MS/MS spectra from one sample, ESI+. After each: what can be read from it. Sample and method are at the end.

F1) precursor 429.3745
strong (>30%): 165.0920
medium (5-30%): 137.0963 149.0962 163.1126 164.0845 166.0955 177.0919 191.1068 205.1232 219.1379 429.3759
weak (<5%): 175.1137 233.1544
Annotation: C29H49O2+; most likely C29H48O2 as [M+H]+. No structure assigned. Estimated probability 0.74. RT 637 s.
Structure candidates for C29H48O2 [M+H]+, most likely first: C=C(C)CCCC(C)CCCC(C)CCCC1(C)CCc2c(C)c(O)c(C)c(C)c2O1 0.30; C=C(C)C(CCC(C)CCCC(C)C)CCC1(C)CCc2c(C)c(O)c(C)c(C)c2O1 0.03; other 0.67
Peaks: 137.0963 = C9H13O+; 149.0962 = C10H13O+; 163.1126 = C11H15O+; 165.0920 = C10H13O2+; 177.0919 = C11H13O2+; 191.1068 = C12H15O2+; 205.1232 = C13H17O2+; 219.1379 = C14H19O2+; 429.3759 = C29H49O2+ precursor

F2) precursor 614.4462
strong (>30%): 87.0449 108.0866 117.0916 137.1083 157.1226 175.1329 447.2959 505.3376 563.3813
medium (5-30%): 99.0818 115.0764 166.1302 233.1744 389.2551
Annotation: Fragments with one fitting formula: 137.1083 C8H13N2+, 99.0818 C6H11O+, 87.0449 C4H7O2+. Formula: undetermined. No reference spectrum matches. RT 644 s.

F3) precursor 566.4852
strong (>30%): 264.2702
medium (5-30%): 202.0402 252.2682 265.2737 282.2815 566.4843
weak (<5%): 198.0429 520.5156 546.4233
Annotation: A weak lead: Cer 38:6;O2, C38H65NO3, [M+H-H2O]+. This scan alone may not settle the call. Estimated probability 0.57. RT 651 s.
Peaks: 252.2682 = C17H34N+; 264.2702 = C18H34N+; 282.2815 = C18H36NO+

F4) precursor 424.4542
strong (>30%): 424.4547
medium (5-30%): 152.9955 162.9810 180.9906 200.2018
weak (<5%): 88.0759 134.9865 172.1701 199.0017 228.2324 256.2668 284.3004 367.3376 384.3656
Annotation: Best ion formula, uncertain: C28H58NO+. This scan alone may not settle the call. RT 653 s.

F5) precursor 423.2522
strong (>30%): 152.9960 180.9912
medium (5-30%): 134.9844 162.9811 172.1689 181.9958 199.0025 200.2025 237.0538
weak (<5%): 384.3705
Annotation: C20H40O7P+; most likely C20H39O7P as [M+H]+. No structure assigned. This scan alone may not settle the call. Estimated probability 0.79. RT 655 s.
Structure candidates for C20H39O7P [M+H]+, most likely first: dibutyl 2-dibutoxyphosphorylbutanedioate, CCCCOC(=O)CC(C(=O)OCCCC)P(=O)(OCCCC)OCCCC 0.50; other 0.50
Peaks: 134.9844 = C3H4O4P+; 152.9960 = C3H6O5P+; 180.9912 = C4H6O6P+; 237.0538 = C8H14O6P+

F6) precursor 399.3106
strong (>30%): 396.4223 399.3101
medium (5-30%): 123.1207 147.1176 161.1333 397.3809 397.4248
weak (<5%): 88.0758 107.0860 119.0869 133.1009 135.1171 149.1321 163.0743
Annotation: Fragments with one fitting formula: 135.1171 C10H15+, 107.0860 C8H11+, 88.0758 C4H10NO+. Formula: undetermined. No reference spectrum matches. RT 659 s.

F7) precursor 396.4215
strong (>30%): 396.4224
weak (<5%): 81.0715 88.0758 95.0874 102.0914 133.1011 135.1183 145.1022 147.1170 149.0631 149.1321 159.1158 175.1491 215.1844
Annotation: Best ion formula, uncertain: C26H54NO+. This scan alone may not settle the call. RT 663 s.

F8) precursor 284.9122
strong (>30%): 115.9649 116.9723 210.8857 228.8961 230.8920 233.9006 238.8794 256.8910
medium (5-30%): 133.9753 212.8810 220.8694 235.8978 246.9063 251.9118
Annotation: Likely inorganic or metal-containing ion. Estimated probability 0.80. RT 667 s.

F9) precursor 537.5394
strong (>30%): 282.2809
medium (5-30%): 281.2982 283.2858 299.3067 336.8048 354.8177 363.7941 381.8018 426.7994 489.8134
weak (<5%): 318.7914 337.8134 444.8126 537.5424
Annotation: [M+H]+ of C34H68N2O2; a weak lead is N-[2-(hexadecanoylamino)ethyl]hexadecanamide, CCCCCCCCCCCCCCCC(=O)NCCNC(=O)CCCCCCCCCCCCCCC or something close to it. Class: Fatty Acyls. Estimated probability 0.66. RT 680 s.
Structure candidates for C34H68N2O2 [M+H]+, most likely first: N-[2-(hexadecanoylamino)ethyl]hexadecanamide, CCCCCCCCCCCCCCCC(=O)NCCNC(=O)CCCCCCCCCCCCCCC 0.66; other 0.34
Peaks: 282.2809 = C18H36NO+; 299.3067 = C18H39N2O+

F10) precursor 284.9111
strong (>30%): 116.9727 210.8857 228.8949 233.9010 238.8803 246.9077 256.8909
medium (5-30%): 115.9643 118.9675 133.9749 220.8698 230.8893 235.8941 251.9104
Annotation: Likely inorganic or metal-containing ion. Estimated probability 0.80. RT 698 s.

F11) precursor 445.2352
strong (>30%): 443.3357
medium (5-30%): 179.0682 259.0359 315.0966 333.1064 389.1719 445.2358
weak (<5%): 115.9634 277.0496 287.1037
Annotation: Best ion formula, uncertain: C20H39NaO7P+. This scan alone may not settle the call. Some main peaks are unassigned, so the spectrum may be mixed. RT 706 s.

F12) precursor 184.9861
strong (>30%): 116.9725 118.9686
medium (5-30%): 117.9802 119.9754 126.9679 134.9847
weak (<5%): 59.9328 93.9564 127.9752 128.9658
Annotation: Likely inorganic or metal-containing ion. Estimated probability 0.80. RT 710 s.

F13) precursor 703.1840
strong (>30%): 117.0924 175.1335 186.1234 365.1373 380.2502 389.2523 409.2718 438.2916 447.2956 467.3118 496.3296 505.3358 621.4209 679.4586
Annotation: Fragments with one fitting formula: 117.0924 C6H13O2+. Formula: undetermined. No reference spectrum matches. RT 711 s.

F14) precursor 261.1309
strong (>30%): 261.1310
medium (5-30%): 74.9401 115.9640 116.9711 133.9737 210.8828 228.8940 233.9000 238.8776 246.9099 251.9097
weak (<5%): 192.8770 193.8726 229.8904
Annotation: Likely inorganic or metal-containing ion. Estimated probability 0.80. RT 721 s.

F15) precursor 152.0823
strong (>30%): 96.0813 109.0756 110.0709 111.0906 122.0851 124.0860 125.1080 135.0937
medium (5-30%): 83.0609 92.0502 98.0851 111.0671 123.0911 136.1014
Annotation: C7H10N3O+; most likely C7H9N3O as [M+H]+. No structure assigned. Estimated probability 0.89. RT 728 s.
Structure candidates for C7H11N3O2 [M+H-H2O]+, most likely first: 1-Methyl-L-histidine, Cn1cnc(CC(N)C(=O)O)c1 0.17; other 0.83
Peaks: 83.0609 = C4H7N2+ (C3H3NO lost); 92.0502 = C6H6N+ (CH4N2O lost); 96.0813 = C6H10N+ (CN2O lost); 109.0756 = C6H9N2+ (HNCO lost); 110.0709 = C5H8N3+ (C2H2O lost); 124.0860 = C6H10N3+ (CO lost)

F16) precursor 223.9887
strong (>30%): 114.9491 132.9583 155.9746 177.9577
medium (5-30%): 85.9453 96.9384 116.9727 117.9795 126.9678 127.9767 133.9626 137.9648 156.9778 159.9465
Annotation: Likely inorganic or metal-containing ion. Estimated probability 0.80. RT 729 s.

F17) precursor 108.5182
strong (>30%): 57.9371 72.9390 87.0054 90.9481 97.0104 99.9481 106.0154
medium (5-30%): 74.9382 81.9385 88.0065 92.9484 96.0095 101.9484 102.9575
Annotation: Likely inorganic or metal-containing ion. This scan alone may not settle the call. Estimated probability 0.78. RT 734 s.

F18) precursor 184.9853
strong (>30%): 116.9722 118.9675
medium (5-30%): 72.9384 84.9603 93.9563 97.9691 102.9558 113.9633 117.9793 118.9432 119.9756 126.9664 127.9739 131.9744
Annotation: Likely inorganic or metal-containing ion. Estimated probability 0.80. RT 735 s.

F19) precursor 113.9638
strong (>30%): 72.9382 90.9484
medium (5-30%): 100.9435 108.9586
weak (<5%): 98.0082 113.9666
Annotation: Likely inorganic or metal-containing ion. Estimated probability 0.80. RT 741 s.

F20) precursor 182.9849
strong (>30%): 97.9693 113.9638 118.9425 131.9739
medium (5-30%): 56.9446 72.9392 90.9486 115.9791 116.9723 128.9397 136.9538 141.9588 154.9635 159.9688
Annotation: Likely inorganic or metal-containing ion. Estimated probability 0.80. RT 743 s.

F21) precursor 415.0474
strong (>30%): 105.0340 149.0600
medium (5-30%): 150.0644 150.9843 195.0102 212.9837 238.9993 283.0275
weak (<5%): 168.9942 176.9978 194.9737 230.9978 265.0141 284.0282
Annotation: Candidate ion formulas, none certain: C18H17ClN2NaO4S+ (100% of fragment height). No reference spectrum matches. RT 745 s.

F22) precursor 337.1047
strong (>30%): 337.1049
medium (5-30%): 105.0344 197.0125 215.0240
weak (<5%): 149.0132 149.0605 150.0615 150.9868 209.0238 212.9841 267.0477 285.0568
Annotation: Best ion formula, uncertain: C18H18NaO5+. This scan alone may not settle the call. RT 749 s.

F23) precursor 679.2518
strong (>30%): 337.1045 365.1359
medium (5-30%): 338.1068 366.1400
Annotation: Candidate ion formulas, none certain: C33H43O15+ (97% of fragment height). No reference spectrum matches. RT 751 s.

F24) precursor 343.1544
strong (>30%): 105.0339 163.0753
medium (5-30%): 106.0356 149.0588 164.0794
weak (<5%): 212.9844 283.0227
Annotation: Tentatively Di(propylene glycol) dibenzoate, CC(COCC(C)OC(=O)c1ccccc1)OC(=O)c1ccccc1 (C20H22O5, [M+H]+). Class: Benzene and substituted derivatives. Estimated probability 0.60. RT 752 s.
Structure candidates for C20H22O5 [M+H]+, most likely first: Di(propylene glycol) dibenzoate, CC(COCC(C)OC(=O)c1ccccc1)OC(=O)c1ccccc1 0.60; 2-(2-benzoyloxypropoxy)propyl benzoate, CC(COC(=O)c1ccccc1)OCC(C)OC(=O)c1ccccc1 0.11; 3-(3-benzoyloxypropoxy)propyl benzoate, O=C(OCCCOCCCOC(=O)c1ccccc1)c1ccccc1 0.10; 2-(1-benzoyloxypropan-2-yloxy)propyl benzoate, CC(COC(=O)c1ccccc1)OC(C)COC(=O)c1ccccc1 0.09; other 0.10
Peaks: 105.0339 = C7H5O+; 149.0588 = C9H9O2+; 163.0753 = C10H11O2+

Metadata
Organism: Homo sapiens
MS platform: maXis
Preparation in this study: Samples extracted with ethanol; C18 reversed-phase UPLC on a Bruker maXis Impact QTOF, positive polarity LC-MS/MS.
Clinical group: healthy late preterm infant
Method: C18 RP-UPLC maXis Impact positive mode
Material: feces
Keywords: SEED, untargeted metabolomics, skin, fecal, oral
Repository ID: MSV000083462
